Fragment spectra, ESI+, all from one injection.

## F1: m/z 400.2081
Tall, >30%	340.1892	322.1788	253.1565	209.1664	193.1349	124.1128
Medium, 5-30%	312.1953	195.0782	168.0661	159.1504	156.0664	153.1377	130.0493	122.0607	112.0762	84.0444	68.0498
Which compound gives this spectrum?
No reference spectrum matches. No formula scored well. Small ions: 130.0493 C5H8NO3+, 84.0444 C4H6NO+, 68.0498 C4H6N+. Observed at 353 s.

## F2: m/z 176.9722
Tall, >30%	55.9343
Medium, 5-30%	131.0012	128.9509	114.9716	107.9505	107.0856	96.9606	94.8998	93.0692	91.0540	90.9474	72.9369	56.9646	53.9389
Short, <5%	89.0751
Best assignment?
Likely inorganic or metal-containing ion. Observed at 354 s.

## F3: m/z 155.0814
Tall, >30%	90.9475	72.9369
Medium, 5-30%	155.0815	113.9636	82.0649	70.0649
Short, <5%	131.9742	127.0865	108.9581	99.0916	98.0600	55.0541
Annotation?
Best ion formula, uncertain: C7H11N2O2+. Much of the strong signal is not assigned to this ion. Observed at 357 s.

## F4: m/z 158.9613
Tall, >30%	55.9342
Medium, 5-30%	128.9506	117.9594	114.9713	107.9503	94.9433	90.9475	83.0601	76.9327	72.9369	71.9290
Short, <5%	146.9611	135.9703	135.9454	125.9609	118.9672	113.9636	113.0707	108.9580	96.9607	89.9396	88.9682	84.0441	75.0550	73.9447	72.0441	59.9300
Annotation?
Likely inorganic or metal-containing ion. Observed at 357 s.

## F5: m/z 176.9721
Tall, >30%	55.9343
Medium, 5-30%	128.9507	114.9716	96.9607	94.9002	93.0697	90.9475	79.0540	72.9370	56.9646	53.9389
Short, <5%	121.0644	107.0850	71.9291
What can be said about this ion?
Likely inorganic or metal-containing ion. Observed at 358 s.

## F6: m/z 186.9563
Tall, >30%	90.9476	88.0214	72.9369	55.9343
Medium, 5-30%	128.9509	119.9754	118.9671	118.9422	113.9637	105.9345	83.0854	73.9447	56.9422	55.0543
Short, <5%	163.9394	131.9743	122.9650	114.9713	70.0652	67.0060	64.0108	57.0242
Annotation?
Likely inorganic or metal-containing ion. Observed at 360 s.

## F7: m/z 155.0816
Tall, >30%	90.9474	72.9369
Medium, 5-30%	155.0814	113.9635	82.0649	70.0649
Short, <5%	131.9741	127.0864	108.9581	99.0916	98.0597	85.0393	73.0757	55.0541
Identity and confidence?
Best ion formula, uncertain: C7H11N2O2+. Much of the strong signal is not assigned to this ion. Observed at 361 s.

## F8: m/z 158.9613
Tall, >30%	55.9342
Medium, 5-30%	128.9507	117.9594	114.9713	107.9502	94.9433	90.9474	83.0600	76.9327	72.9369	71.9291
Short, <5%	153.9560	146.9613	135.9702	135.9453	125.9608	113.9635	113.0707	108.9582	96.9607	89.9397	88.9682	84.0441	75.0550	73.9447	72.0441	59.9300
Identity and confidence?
Likely inorganic or metal-containing ion. Observed at 361 s.

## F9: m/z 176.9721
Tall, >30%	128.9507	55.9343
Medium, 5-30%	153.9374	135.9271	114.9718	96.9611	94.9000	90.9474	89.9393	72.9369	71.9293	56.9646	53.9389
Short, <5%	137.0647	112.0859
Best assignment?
Likely inorganic or metal-containing ion. Observed at 362 s.

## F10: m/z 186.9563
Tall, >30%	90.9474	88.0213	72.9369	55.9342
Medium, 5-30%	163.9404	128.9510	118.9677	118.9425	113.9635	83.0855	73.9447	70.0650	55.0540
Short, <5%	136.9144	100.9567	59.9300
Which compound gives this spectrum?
Likely inorganic or metal-containing ion. Observed at 364 s.

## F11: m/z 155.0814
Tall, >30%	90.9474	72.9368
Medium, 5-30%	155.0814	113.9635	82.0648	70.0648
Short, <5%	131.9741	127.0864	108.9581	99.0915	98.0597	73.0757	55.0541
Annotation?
Best ion formula, uncertain: C7H11N2O2+. Much of the strong signal is not assigned to this ion. Observed at 365 s.

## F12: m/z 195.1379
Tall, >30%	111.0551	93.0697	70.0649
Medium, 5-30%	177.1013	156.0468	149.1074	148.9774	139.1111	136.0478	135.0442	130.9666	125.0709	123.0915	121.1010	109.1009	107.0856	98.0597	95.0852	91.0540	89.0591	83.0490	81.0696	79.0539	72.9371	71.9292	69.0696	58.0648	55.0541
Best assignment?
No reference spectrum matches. No formula scored well. Small ions: 149.1074 C9H13N2+, 125.0709 C6H9N2O+, 123.0915 C7H11N2+, 121.1010 C9H13+, 109.1009 C8H13+, 107.0856 C8H11+, 95.0852 C7H11+, 93.0697 C7H9+, 91.0540 C7H7+, 89.0591 C4H9O2+, 83.0490 C5H7O+, 81.0696 C6H9+, 79.0539 C6H7+, 69.0696 C5H9+, 58.0648 C3H8N+, 55.0541 C4H7+. Observed at 367 s.

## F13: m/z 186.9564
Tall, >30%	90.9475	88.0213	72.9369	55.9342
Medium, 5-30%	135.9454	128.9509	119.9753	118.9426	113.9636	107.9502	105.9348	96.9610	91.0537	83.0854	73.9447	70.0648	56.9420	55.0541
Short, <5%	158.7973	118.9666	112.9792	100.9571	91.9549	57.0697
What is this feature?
Likely inorganic or metal-containing ion. Observed at 368 s.

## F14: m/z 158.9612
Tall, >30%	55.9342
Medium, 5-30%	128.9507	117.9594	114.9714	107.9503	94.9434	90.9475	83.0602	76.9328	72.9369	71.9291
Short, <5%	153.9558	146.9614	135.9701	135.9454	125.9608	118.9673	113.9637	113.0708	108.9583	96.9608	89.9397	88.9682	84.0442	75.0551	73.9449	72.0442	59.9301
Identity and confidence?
Likely inorganic or metal-containing ion. Observed at 369 s.

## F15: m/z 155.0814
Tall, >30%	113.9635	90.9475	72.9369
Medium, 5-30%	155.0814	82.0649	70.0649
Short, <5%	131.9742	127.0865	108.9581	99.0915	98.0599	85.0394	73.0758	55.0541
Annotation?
Best ion formula, uncertain: C7H11N2O2+. Much of the strong signal is not assigned to this ion. Observed at 369 s.

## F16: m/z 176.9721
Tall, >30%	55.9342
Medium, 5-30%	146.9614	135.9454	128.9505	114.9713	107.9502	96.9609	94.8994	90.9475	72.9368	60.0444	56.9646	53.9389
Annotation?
Likely inorganic or metal-containing ion. Observed at 371 s.

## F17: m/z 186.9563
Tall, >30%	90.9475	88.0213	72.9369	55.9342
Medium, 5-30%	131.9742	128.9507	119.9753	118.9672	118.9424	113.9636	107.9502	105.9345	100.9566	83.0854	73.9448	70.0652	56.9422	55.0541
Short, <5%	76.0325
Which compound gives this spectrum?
Likely inorganic or metal-containing ion. Observed at 371 s.

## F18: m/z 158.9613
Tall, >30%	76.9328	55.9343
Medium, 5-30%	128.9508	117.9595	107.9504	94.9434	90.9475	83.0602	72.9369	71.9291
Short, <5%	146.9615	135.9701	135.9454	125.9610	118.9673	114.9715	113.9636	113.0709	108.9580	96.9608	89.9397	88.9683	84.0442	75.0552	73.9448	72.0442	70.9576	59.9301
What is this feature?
Likely inorganic or metal-containing ion. Observed at 374 s.

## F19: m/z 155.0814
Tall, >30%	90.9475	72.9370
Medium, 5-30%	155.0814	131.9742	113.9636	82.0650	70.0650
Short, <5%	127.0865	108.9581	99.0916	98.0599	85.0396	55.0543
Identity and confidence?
Best ion formula, uncertain: C7H11N2O2+. Much of the strong signal is not assigned to this ion. Observed at 375 s.

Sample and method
Sample origin: Amycolatopsis japonicum
Instrument: Orbitrap ID-X
Preparation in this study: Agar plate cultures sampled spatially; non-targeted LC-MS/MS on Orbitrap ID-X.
Setting: agar plate
Title: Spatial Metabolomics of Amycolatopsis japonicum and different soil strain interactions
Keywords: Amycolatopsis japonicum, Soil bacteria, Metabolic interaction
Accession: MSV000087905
